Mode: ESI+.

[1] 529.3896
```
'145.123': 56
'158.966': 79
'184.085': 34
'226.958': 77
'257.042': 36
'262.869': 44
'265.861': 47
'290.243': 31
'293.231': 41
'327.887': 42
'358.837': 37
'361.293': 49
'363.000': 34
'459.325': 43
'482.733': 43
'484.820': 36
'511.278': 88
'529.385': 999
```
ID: Tentative composition C33H53O5+. Another ion of the same compound would help confirm this. tR 9.9 min.

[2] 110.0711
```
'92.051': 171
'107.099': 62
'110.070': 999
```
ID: Tentative composition C5H8N3+. This scan alone may not settle the call. tR 9.9 min.

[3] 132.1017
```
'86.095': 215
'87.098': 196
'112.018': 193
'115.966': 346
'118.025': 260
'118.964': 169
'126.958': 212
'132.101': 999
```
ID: C6H14NO2+; most likely C6H13NO2 as [M+H]+. No structure assigned. Much of the strong signal is not assigned to this ion. tR 9.8 min.

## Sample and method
Organism or sample type: Homo sapiens
Mass spectrometer: maXis
Clinical group: healthy
Method: C18 reverse phase, ESI positive, maXis
Extract: ethanol-water 1:1
Material: facial skin swab
Title: Shiseido skin samples
